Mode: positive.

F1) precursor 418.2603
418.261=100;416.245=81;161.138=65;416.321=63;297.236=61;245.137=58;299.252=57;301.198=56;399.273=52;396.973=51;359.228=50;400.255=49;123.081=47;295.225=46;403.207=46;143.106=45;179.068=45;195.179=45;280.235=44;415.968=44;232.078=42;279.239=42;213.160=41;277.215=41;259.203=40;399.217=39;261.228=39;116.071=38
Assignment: Best ion formula, uncertain: C21H40NO5S+. This scan alone may not settle the call. tR 4.7 min.

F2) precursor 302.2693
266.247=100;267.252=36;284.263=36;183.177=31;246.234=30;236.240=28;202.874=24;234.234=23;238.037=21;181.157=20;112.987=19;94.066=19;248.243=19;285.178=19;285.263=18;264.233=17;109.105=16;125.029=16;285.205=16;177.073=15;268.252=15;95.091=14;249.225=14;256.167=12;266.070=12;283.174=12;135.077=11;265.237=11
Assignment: Best ion formula, uncertain: C17H36NO3+. Much of the strong signal is not assigned to this ion. tR 4.7 min.

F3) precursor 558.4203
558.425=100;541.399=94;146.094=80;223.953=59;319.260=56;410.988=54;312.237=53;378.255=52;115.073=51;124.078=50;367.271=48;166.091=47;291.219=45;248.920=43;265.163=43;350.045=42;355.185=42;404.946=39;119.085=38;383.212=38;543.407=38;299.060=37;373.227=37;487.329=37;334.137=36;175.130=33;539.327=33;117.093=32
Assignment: Best ion formula, uncertain: C27H60NO10+. Another ion of the same compound would help confirm this. tR 4.8 min.

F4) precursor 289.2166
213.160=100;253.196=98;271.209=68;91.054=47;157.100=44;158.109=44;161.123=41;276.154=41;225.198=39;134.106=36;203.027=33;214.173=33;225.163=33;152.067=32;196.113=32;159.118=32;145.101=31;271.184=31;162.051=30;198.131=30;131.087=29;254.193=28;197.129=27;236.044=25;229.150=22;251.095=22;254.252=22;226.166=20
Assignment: Ion formula C19H29O2+; adduct and structure open. Much of the strong signal is not assigned to this ion. tR 4.9 min.

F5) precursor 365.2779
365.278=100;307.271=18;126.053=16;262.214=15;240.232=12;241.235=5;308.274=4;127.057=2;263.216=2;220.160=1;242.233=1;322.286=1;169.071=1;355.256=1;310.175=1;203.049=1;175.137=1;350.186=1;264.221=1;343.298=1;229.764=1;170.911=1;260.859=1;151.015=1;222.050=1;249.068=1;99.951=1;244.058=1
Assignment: [M+Na]+ of C19H38N2O3; probably Lauramidopropyl betaine, CCCCCCCCCCCC(=O)NCCC[N+](C)(C)CC(=O)[O-] or a near isomer. tR 4.7 min.
Possible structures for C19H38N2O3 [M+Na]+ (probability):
- Lauramidopropyl betaine, CCCCCCCCCCCC(=O)NCCC[N+](C)(C)CC(=O)[O-] 0.89
- not listed 0.11
Peak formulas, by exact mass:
- m/z 126.053 C4H9NNaO2+
- m/z 240.232 C15H30NO+
- m/z 365.278 C19H38N2NaO3+ precursor

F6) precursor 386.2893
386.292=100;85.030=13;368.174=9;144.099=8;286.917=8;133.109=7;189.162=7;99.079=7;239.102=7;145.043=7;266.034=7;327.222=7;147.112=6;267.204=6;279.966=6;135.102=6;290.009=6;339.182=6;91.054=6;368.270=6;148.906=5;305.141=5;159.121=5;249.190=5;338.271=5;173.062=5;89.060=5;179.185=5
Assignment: Best ion formula, uncertain: C21H40NO5+. tR 4.8 min.

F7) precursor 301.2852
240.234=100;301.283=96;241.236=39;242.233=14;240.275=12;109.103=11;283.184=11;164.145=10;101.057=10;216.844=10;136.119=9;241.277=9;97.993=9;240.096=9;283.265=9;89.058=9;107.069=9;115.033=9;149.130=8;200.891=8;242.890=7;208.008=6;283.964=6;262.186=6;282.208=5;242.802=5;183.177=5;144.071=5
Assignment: Best ion formula, uncertain: C17H37N2O2+. tR 4.9 min.
Possible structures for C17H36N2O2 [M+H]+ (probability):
- lauramidopropyl dimethylamine oxide, CCCCCCCCCCCC(=O)NCCC[N+](C)(C)[O-] 0.32
- N-[3-(2-hydroxyethylamino)propyl]dodecanamide, CCCCCCCCCCCC(=O)NCCCNCCO 0.06
- N-[3-(1-hydroxyethylamino)propyl]dodecanamide, CCCCCCCCCCCC(=O)NCCCNC(C)O 0.06
- not listed 0.56
Peak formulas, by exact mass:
- m/z 149.130 C6H17N2O2+
- m/z 240.234 C15H30NO+ loss of C2H7NO
- m/z 301.283 C17H37N2O2+ precursor

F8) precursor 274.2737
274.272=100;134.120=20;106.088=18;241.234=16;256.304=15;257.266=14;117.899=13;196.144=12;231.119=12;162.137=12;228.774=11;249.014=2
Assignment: Best ion formula, uncertain: C16H36NO2+. This scan alone may not settle the call. Much of the strong signal is not assigned to this ion. tR 4.8 min.

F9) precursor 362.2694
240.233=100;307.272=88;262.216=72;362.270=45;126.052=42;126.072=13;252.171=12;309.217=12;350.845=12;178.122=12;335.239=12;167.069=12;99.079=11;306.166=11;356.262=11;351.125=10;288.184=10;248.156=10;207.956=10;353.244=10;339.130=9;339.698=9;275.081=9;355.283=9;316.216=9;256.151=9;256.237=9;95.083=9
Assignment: Best ion formula, uncertain: C22H36NO3+. tR 4.8 min.

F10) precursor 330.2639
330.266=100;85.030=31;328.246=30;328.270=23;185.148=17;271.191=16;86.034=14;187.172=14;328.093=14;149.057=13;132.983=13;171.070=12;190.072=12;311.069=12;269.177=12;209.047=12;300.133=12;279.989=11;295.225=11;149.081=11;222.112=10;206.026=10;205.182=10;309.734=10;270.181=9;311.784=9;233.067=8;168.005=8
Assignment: Best ion formula, uncertain: C18H36NO4+. This scan alone may not settle the call. Much of the strong signal is not assigned to this ion. tR 4.7 min.

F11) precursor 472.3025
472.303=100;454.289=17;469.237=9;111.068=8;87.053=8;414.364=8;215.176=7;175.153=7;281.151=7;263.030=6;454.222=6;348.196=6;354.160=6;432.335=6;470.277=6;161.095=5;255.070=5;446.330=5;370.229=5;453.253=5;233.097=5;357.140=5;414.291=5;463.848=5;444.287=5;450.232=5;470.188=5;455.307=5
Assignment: Ion formula C26H43NNaO5+; adduct and structure open. Another ion of the same compound would help confirm this. tR 4.9 min.

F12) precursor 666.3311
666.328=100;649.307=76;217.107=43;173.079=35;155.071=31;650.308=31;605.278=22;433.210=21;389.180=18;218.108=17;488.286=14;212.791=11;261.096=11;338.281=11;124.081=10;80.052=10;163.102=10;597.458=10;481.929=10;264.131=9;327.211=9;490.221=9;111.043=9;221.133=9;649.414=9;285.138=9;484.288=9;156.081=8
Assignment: Likely formula C30H48O15 ([M+NH4]+, ion C30H52NO15+). This scan alone may not settle the call. tR 5.0 min.
Possible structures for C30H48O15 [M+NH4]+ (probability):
- O=C1CCCCC(=O)OCCOCCOC(=O)CCCCC(=O)OCCOCCOC(=O)CCCCC(=O)OCCOCCO1 (in silico) 0.17
- not listed 0.83
Peak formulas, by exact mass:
- m/z 111.043 C6H7O2+
- m/z 155.071 C8H11O3+
- m/z 156.081 C11H10N+
- m/z 173.079 C8H13O4+
- m/z 217.107 C10H17O5+
- m/z 221.133 C17H17+
- m/z 261.096 C11H17O7+
- m/z 327.211 C25H27+
- m/z 389.180 C18H29O9+
- m/z 433.210 C20H33O10+
- m/z 484.288 C25H42NO8+
- m/z 488.286 C24H42NO9+
- m/z 605.278 C28H45O14+ loss of C2H7NO
- m/z 649.307 C30H49O15+ loss of NH3
- m/z 666.328 C30H52NO15+ precursor

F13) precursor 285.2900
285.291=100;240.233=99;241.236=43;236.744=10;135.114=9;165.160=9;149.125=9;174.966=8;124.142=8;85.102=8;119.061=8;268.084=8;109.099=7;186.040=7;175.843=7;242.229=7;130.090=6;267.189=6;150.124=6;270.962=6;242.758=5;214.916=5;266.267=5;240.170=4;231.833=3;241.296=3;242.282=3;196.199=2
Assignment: Likely formula C17H36N2O ([M+H]+, ion C17H37N2O+). tR 4.8 min.
Peak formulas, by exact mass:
- m/z 85.102 C6H13+
- m/z 240.233 C15H30NO+ loss of C2H7N
- m/z 285.291 C17H37N2O+ precursor

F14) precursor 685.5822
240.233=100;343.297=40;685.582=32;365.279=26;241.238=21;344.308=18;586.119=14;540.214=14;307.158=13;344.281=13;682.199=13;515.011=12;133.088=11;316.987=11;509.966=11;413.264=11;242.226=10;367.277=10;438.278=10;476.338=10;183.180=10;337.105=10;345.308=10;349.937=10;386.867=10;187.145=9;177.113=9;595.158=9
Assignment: [2M+H]+ of C19H38N2O3; a weak lead is Lauramidopropyl betaine, CCCCCCCCCCCC(=O)NCCC[N+](C)(C)CC(=O)[O-] or something close to it. Another ion of the same compound would help confirm this. tR 4.8 min.
Peak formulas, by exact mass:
- m/z 187.145 C9H19N2O2+
- m/z 240.233 C15H30NO+
- m/z 307.158 C11H23N4O6+
- m/z 344.281 C19H38NO4+
- m/z 344.308 C22H38N3+
- m/z 345.308 C19H41N2O3+
- m/z 685.582 C38H77N4O6+ precursor

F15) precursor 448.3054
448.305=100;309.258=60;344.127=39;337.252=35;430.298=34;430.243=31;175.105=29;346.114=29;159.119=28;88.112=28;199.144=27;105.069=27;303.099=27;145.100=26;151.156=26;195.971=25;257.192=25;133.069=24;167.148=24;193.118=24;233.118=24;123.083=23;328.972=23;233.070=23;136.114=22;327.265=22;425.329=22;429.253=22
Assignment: Best ion formula, uncertain: C26H42NO5+. Much of the strong signal is not assigned to this ion. tR 4.7 min.

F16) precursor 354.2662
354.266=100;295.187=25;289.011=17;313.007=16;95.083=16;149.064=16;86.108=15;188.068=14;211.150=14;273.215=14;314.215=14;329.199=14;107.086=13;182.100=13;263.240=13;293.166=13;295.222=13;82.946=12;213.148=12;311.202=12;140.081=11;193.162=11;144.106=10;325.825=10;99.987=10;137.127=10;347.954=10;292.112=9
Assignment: Best ion formula, uncertain: C20H36NO4+. This scan alone may not settle the call. Much of the strong signal is not assigned to this ion. tR 4.9 min.

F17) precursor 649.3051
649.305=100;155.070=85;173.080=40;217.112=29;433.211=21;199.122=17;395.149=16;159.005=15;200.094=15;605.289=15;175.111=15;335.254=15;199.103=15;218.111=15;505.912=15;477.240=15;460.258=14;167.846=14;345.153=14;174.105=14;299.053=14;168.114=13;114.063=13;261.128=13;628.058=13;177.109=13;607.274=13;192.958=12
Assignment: Best ion formula, uncertain: C30H49O15+. Another ion of the same compound would help confirm this. tR 5.0 min.

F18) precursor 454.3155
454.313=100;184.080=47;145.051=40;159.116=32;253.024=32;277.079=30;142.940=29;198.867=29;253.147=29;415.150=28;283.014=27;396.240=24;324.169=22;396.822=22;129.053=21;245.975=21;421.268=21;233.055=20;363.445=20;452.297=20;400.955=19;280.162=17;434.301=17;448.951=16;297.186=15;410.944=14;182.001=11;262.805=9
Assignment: Best ion formula, uncertain: C25H44NO6+. Much of the strong signal is not assigned to this ion. tR 4.6 min.

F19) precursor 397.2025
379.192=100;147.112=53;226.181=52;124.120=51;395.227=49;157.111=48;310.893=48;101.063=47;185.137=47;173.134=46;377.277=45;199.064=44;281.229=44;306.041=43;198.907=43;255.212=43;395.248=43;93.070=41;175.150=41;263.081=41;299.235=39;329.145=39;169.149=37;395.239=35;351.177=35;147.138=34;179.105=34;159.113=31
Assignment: Best ion formula, uncertain: C21H33O5S+. This scan alone may not settle the call. Much of the strong signal is not assigned to this ion. tR 4.7 min.

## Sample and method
Organism: Homo sapiens
Acquired on: maXis
Study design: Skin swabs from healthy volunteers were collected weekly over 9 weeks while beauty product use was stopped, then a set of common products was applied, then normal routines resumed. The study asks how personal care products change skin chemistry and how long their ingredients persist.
Run details: material: skin swab, Armpit; method: C18 positive ESI, maXis Q-TOF; treatment: common beauty products applied; time: week 6; clinical group: healthy
Data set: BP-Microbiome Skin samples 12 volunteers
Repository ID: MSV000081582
